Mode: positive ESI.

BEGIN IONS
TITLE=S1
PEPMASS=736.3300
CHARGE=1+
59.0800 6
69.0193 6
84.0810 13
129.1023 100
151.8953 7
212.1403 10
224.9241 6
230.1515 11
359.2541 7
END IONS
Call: By mass alone: 129.1023 C6H13N2O+, 84.0810 C5H10N+. tR 0.3 min.

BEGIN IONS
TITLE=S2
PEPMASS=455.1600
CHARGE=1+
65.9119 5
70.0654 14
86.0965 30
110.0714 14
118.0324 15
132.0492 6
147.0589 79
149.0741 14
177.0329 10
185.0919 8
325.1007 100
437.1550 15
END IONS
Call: By mass alone: 110.0714 C5H8N3+, 86.0965 C5H12N+, 70.0654 C4H8N+. Commonly read as 86.0965 (leucine or isoleucine immonium), though other structures fit. Tentative formulas, best first: C19H27N4O7S+, score 0.35. tR 0.5 min.

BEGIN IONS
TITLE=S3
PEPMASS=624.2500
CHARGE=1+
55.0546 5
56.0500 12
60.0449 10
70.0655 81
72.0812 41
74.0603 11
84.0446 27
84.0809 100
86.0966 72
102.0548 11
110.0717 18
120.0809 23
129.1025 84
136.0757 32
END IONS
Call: By mass alone: 136.0757 C8H10NO+, 129.1025 C6H13N2O+, 120.0809 C8H10N+, 110.0717 C5H8N3+, 102.0548 C4H8NO2+, 86.0966 C5H12N+, 84.0809 C5H10N+, 84.0446 C4H6NO+, 74.0603 C3H8NO+, 72.0812 C4H10N+, 70.0655 C4H8N+, 60.0449 C2H6NO+, 56.0500 C3H6N+. Commonly read as 136.0757 (tyrosine immonium), 120.0809 (phenylalanine immonium), 110.0717 (histidine immonium), though other structures fit. tR 3.6 min.

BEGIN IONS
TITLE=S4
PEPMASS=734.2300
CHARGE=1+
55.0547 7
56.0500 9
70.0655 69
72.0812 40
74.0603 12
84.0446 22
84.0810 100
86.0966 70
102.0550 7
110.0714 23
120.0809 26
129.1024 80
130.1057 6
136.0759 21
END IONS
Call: By mass alone: 136.0759 C8H10NO+, 129.1024 C6H13N2O+, 120.0809 C8H10N+, 110.0714 C5H8N3+, 102.0550 C4H8NO2+, 86.0966 C5H12N+, 84.0810 C5H10N+, 84.0446 C4H6NO+, 74.0603 C3H8NO+, 72.0812 C4H10N+, 70.0655 C4H8N+, 56.0500 C3H6N+, 55.0547 C4H7+. Commonly read as 136.0759 (tyrosine immonium), 120.0809 (phenylalanine immonium), 110.0714 (histidine immonium), though other structures fit. tR 3.7 min.

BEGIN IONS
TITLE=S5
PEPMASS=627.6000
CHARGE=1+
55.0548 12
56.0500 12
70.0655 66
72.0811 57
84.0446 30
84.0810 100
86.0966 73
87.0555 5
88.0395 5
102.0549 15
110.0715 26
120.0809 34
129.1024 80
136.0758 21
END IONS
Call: By mass alone: 136.0758 C8H10NO+, 129.1024 C6H13N2O+, 120.0809 C8H10N+, 110.0715 C5H8N3+, 102.0549 C4H8NO2+, 88.0395 C3H6NO2+, 86.0966 C5H12N+, 84.0810 C5H10N+, 84.0446 C4H6NO+, 72.0811 C4H10N+, 70.0655 C4H8N+, 56.0500 C3H6N+, 55.0548 C4H7+. Commonly read as 136.0758 (tyrosine immonium), 120.0809 (phenylalanine immonium), 110.0715 (histidine immonium), though other structures fit. tR 3.8 min.

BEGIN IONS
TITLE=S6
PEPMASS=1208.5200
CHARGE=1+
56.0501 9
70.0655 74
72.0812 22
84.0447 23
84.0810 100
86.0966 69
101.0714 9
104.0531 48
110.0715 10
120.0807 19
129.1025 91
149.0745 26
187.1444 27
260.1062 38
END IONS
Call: By mass alone: 129.1025 C6H13N2O+, 120.0807 C8H10N+, 110.0715 C5H8N3+, 101.0714 C4H9N2O+, 86.0966 C5H12N+, 84.0810 C5H10N+, 84.0447 C4H6NO+, 72.0812 C4H10N+, 70.0655 C4H8N+, 56.0501 C3H6N+. Commonly read as 120.0807 (phenylalanine immonium), 86.0966 (leucine or isoleucine immonium), 84.0810 (lysine or pipecolate immonium), though other structures fit. tR 3.9 min.

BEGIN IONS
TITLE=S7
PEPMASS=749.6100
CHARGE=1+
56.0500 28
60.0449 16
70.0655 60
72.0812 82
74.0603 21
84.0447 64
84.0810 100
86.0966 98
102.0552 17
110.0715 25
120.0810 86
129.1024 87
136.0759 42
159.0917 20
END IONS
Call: By mass alone: 159.0917 C10H11N2+, 136.0759 C8H10NO+, 129.1024 C6H13N2O+, 120.0810 C8H10N+, 110.0715 C5H8N3+, 102.0552 C4H8NO2+, 86.0966 C5H12N+, 84.0810 C5H10N+, 84.0447 C4H6NO+, 74.0603 C3H8NO+, 72.0812 C4H10N+, 70.0655 C4H8N+, 60.0449 C2H6NO+, 56.0500 C3H6N+. Commonly read as 159.0917 (tryptophan immonium), 136.0759 (tyrosine immonium), 120.0810 (phenylalanine immonium), though other structures fit. tR 3.9 min.

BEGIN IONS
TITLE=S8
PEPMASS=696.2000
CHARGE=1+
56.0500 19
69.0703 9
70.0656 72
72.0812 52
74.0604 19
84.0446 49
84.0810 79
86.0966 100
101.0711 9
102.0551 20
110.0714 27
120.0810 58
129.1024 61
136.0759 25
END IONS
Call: By mass alone: 136.0759 C8H10NO+, 129.1024 C6H13N2O+, 120.0810 C8H10N+, 110.0714 C5H8N3+, 102.0551 C4H8NO2+, 101.0711 C4H9N2O+, 86.0966 C5H12N+, 84.0810 C5H10N+, 84.0446 C4H6NO+, 74.0604 C3H8NO+, 72.0812 C4H10N+, 70.0656 C4H8N+, 69.0703 C5H9+, 56.0500 C3H6N+. Commonly read as 136.0759 (tyrosine immonium), 120.0810 (phenylalanine immonium), 110.0714 (histidine immonium), though other structures fit. tR 4.0 min.

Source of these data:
Sample origin: Mus musculus
MS platform: Q Exactive
Sample metadata: extract: methanol-water (1:1); material: ileum; method: reverse phase C18, positive ESI, Q Exactive
Title: ABX 3D Mouse Plates 1-16
Accession: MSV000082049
